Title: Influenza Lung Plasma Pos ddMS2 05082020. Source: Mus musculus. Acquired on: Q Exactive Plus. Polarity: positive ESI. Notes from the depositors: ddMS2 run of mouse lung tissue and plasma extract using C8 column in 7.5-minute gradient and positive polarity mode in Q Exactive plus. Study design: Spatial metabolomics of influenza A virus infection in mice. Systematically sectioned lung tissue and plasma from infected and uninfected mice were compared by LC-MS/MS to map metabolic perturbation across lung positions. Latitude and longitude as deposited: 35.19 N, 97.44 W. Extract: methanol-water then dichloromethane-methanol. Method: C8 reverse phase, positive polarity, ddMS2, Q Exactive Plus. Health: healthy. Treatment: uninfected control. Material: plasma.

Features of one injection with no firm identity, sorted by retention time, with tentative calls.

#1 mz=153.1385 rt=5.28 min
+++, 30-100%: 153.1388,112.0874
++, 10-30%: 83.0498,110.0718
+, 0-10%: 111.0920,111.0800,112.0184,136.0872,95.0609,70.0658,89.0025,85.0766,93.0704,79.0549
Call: Tentative composition C9H17N2+. This scan alone may not settle the call.

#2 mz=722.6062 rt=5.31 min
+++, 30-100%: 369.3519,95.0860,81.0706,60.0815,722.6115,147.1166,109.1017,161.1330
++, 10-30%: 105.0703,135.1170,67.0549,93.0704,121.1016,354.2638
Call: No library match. Ranked ion formulas (unconfirmed): C47H80NO4+, score 0.75. Under C47H80NO4+: main product ions: 369.3519 C27H45+, 354.2638 C20H36NO4+, 161.1330 C12H17+, 147.1166 C11H15+, 135.1170 C10H15+, 121.1016 C9H13+, 109.1017 C8H13+, 105.0703 C8H9+, 95.0860 C7H11+, 93.0704 C7H9+, 81.0706 C6H9+, 67.0549 C5H7+.

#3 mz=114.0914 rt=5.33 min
+++, 30-100%: 114.0918 [C6H12NO+ (precursor)]
++, 10-30%: 84.0643
+, 0-10%: 79.0550 [C6H7+ loss of H2O + NH3],96.0814 [C6H10N+ loss of H2O],69.0707 [C5H9+ loss of CH3NO],83.0610,68.0502 [C4H6N+ loss of C2H6O],84.0582,70.0659 [C4H8N+ loss of C2H4O],97.0765,72.0816 [C4H10N+ loss of C2H2O],58.0660 [C3H8N+ loss of C3H4O],97.0652 [C6H9O+ loss of NH3],86.0719
Call: Composition C6H12NO+; not identified further. (p = 1.00)

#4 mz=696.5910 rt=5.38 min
+++, 30-100%: 369.3518 [C27H45+],147.1171 [C11H15+]
++, 10-30%: 95.0861 [C7H11+],81.0705 [C6H9+],109.1017 [C8H13+],161.1328 [C12H17+],135.1172 [C10H15+],105.0704 [C8H9+],119.0859 [C9H11+],69.0706 [C5H9+],67.0550 [C5H7+],93.0704 [C7H9+],107.0861 [C8H11+],121.1016 [C9H13+]
Call: Ion C45H78NO4+, likely [M+NH4]+ of C45H74O4; structure open. (p = 0.87)

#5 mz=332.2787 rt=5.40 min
+++, 30-100%: 91.0548 [C7H7+],135.1173 [C10H15+],58.0660,95.0861 [C7H11+]
++, 10-30%: 191.1798,240.2693 [C16H34N+ loss of C2H4O4],107.0859 [C8H11+],109.1016 [C8H13+],69.0707 [C5H9+],153.1278 [C10H17O+],83.0861 [C6H11+],93.0704 [C7H9+],67.0549 [C5H7+],57.0707 [C4H9+]
Call: Tentative composition C18H38NO4+. The call may need more than this one scan. (p = 0.52)

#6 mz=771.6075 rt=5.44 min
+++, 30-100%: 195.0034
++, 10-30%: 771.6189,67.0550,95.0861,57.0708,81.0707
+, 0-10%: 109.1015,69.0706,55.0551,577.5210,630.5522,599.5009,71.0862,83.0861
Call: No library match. Formula: undetermined. By mass alone: 109.1015 C8H13+, 95.0861 C7H11+, 83.0861 C6H11+, 81.0707 C6H9+, 71.0862 C5H11+, 69.0706 C5H9+, 67.0550 C5H7+, 57.0708 C4H9+, 55.0551 C4H7+.

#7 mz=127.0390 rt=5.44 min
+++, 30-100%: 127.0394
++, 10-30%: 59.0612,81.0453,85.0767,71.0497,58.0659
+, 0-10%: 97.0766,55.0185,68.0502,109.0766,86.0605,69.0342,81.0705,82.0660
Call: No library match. Formula: undetermined. By mass alone: 81.0453 C4H5N2+, 71.0497 C4H7O+, 69.0342 C4H5O+, 55.0185 C3H3O+.

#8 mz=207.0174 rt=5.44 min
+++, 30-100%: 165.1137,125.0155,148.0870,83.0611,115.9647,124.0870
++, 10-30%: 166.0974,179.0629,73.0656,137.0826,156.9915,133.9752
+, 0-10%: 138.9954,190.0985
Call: Likely inorganic or metal-containing ion. This scan alone may not settle the call. (p = 0.78)
